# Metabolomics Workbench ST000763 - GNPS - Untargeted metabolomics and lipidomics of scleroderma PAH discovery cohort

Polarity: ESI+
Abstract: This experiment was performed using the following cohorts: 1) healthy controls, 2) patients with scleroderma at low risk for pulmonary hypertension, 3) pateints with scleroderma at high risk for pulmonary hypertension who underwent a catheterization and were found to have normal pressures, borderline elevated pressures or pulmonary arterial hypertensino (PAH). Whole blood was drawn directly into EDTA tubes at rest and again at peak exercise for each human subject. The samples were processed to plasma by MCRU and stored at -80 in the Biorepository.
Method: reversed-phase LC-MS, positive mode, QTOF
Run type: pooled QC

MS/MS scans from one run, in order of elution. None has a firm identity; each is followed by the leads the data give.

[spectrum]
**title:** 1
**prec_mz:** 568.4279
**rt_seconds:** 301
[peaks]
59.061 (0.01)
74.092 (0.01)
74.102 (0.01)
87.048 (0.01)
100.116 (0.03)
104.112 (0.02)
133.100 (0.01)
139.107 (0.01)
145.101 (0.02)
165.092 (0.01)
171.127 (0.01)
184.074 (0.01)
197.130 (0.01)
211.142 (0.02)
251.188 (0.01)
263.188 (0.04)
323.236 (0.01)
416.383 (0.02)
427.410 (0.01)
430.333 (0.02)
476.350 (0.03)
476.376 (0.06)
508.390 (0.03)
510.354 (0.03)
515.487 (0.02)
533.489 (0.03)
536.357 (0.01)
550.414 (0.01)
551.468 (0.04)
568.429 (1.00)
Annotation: Losses from the precursor: C2H8NO4P to 427.410. Fragments with one fitting formula: 145.101 C11H13+, 59.061 C2H7N2+.

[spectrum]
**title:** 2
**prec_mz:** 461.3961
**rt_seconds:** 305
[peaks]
95.084 (0.01)
109.105 (0.01)
131.083 (0.04)
135.077 (0.02)
137.063 (0.02)
149.099 (0.04)
153.057 (0.06)
163.075 (0.02) [C10H11O2+]
165.092 (0.04)
177.090 (0.09) [C11H13O2+]
183.062 (0.02)
189.165 (0.02) [C14H21+]
191.144 (0.03) [C13H19O+]
229.160 (0.01)
229.198 (0.01)
233.153 (0.02) [C15H21O2+]
289.218 (0.02) [C19H29O2+ (loss of C11H24O)]
303.229 (0.03)
317.243 (0.05)
347.289 (0.02)
373.324 (0.03)
378.210 (0.03)
383.379 (0.03)
385.346 (0.05) [C27H45O+ (loss of C3H8O2)]
387.362 (0.03) [C27H47O+ (loss of C3H6O2)]
401.371 (0.03)
403.351 (0.01)
403.367 (0.01)
411.364 (0.04) [C29H47O+ (loss of CH6O2)]
415.381 (0.01)
419.354 (0.19) [C27H47O3+ (loss of C3H6)]
429.374 (0.36) [C29H49O2+ (loss of CH4O)]
443.352 (0.02)
443.381 (0.02)
443.391 (0.01)
461.400 (1.00) [C30H53O3+ precursor]
Annotation: C30H53O3+; most likely C30H52O3 as [M+H]+. No structure assigned. (p = 0.78).
Candidates for C30H52O3 [M+H]+, with the chance of each: COC1Cc2c(C)c(O)c(C)c(C)c2OC1(C)CCCC(C)CCCC(C)CCCC(C)C: 8%; COC(C)(CCCC(C)CCCC(C)CCCC(C)C)CCC1=C(C)C(=O)C(C)=C(C)C1=O: 7%; COCc1c(C)c(C)c(O)c2c1OC(C)(CCCC(C)CCCC(C)CCCC(C)C)CC2: 6%; COC12OC(C)(CCCC(C)CCCC(C)CCCC(C)C)CCC1=C(C)C(=O)C(C)=C2C: 6%; COCc1c(C)c2c(c(C)c1O)CCC(C)(CCCC(C)CCCC(C)CCCC(C)C)O2: 4%; other: 69%

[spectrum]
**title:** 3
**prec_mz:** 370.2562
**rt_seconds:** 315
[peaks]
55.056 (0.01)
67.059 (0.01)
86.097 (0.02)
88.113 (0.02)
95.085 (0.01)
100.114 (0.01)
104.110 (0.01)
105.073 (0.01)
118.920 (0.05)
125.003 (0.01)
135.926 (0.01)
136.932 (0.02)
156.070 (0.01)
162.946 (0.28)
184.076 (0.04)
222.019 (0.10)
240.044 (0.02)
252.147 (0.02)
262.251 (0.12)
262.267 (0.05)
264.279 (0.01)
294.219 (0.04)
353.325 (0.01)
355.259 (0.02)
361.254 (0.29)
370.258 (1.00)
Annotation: Fragments with one fitting formula: 88.113 C5H14N+, 86.097 C5H12N+.

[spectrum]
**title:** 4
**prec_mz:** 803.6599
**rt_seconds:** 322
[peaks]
184.073 (0.25) [C5H15NO4P+]
185.076 (0.01)
413.263 (0.04)
620.466 (0.01)
698.536 (0.01)
704.522 (0.06)
723.529 (0.01)
743.467 (0.01)
744.456 (0.01)
772.511 (0.01)
785.597 (0.01)
785.655 (0.01)
803.662 (1.00) [C45H92N2O7P+ precursor]
Annotation: C45H92N2O7P+; most likely C45H91N2O7P as [M+H]+. No structure assigned. (p = 0.77)

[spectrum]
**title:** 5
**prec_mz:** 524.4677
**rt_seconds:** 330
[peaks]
55.059 (0.01)
74.098 (0.02)
83.087 (0.04)
100.112 (0.35) [C6H14N+]
104.111 (0.03)
125.006 (0.01)
127.144 (0.01)
151.072 (0.01)
165.090 (0.03)
179.105 (0.01)
183.111 (0.01)
184.071 (0.10)
205.098 (0.01)
250.251 (0.05) [C17H32N+]
313.268 (0.02)
339.285 (0.02)
391.321 (0.03)
395.171 (0.01)
409.340 (0.07)
425.372 (0.03)
425.382 (0.02)
451.377 (0.28) [C28H51O4+ (loss of C4H11N)]
489.401 (0.03)
506.357 (0.02)
506.501 (0.06)
507.461 (0.05)
524.469 (1.00) [C32H62NO4+ precursor]
Annotation: Tentative composition C32H62NO4+. (p = 0.52)

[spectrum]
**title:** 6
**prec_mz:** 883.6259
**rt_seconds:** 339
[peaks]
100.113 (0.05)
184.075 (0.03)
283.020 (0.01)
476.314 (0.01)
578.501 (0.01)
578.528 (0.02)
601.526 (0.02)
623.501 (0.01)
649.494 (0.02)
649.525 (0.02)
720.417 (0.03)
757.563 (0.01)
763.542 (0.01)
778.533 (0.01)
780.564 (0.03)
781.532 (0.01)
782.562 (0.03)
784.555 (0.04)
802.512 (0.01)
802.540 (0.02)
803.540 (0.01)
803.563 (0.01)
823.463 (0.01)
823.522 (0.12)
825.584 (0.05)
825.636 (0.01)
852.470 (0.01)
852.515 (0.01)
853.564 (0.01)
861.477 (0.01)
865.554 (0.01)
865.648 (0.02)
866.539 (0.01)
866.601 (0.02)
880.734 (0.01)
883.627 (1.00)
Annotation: Losses from the precursor: NH3 to 866.601. Fragments with one fitting formula: 100.113 C6H14N+.

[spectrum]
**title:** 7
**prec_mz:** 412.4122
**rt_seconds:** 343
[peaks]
57.074 (0.01)
83.086 (0.03) [C6H11+]
100.113 (0.29)
212.237 (0.31) [C14H30N+]
227.202 (0.15) [C14H27O2+ (loss of C12H27N)]
228.088 (0.01)
230.247 (0.09) [C14H32NO+ (loss of C12H22O)]
325.295 (0.01)
370.211 (0.01)
377.380 (0.01) [C26H49O+ (loss of H2O + NH3)]
395.380 (0.04)
412.416 (1.00) [C26H54NO2+ precursor]
Annotation: C26H54NO2+; most likely C26H53NO2 as [M+H]+. No structure assigned. Class: Fatty Acyls. This scan alone may not settle the call. (p = 0.85).
Candidates for C26H53NO2 [M+H]+, with the chance of each: N-dodecyl-N-(2-hydroxyethyl)dodecanamide, CCCCCCCCCCCCN(CCO)C(=O)CCCCCCCCCCC: 15%; CCCCCCCCCCCCNCCOC(=O)CCCCCCCCCCC (in silico): 4%; other: 81%

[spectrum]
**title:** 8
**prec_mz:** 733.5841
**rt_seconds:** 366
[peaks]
125.000 (0.04) [C2H6O4P+]
184.073 (1.00) [C5H15NO4P+]
185.076 (0.31)
731.216 (0.04)
Annotation: Tentatively the lipid SM 35:1;O3 (C40H81N2O7P, [M+H]+). (p = 0.70)

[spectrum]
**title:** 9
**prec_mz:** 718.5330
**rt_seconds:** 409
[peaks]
184.073 (0.75) [C5H15NO4P+]
478.329 (0.03)
577.520 (1.00) [C37H69O4+ (loss of C2H8NO4P)]
Annotation: Tentative composition C39H77NO8P+. Class: Glycerophospholipids. (p = 0.89)

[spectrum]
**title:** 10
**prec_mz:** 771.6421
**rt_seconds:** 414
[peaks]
184.074 (0.83) [C5H15NO4P+]
185.078 (0.04)
341.304 (0.03)
342.309 (0.05)
343.312 (0.04)
627.544 (0.02)
628.538 (0.24)
629.541 (0.20)
630.545 (1.00)
Annotation: Tentatively the lipid SM 39:2;O2 (C44H87N2O6P, [M+H]+). (p = 0.56)

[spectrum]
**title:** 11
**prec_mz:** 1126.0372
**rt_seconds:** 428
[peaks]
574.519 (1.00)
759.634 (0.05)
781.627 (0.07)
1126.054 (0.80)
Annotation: Tentative composition C70H138N2NaO6+. Another ion of the same compound would help confirm this.

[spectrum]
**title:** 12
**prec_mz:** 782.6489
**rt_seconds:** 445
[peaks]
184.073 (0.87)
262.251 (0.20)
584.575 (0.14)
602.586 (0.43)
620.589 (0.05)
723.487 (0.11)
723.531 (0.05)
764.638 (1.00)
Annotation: Losses from the precursor: H2O to 764.638, C6H12O6 to 602.586.

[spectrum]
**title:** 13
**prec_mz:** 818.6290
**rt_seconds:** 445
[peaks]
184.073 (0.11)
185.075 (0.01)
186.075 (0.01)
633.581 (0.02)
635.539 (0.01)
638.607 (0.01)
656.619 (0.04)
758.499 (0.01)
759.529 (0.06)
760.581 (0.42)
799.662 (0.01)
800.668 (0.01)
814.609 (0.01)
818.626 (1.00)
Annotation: Tentative composition C48H86N2O6P+. The selected precursor is its M+1 isotope peak. (p = 0.52)

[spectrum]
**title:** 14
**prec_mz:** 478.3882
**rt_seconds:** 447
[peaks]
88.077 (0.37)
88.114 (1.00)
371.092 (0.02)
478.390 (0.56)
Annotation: Composition C29H52NO4+; not identified further. This scan alone may not settle the call. Some main peaks are unassigned, so the spectrum may be mixed.

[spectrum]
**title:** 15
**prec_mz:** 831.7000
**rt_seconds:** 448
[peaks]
184.073 (0.24) [C5H15NO4P+]
773.648 (0.31) [C44H90N2O6P+ (loss of C3H6O)]
813.685 (0.01)
831.688 (1.00) [C47H96N2O7P+ precursor]
Annotation: Probably SM 42:1;O3, C47H95N2O7P, as [M+H]+. This scan alone may not settle the call. (p = 0.76)

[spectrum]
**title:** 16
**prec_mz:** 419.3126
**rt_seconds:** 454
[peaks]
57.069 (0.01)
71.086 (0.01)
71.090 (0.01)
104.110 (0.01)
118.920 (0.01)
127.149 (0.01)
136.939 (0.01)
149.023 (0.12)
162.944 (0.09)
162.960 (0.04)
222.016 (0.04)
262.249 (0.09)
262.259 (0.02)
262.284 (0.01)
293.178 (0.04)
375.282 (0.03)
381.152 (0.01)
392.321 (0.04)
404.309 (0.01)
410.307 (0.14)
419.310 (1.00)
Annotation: Fragments with one fitting formula: 127.149 C9H19+, 71.086 C5H11+, 57.069 C4H9+.
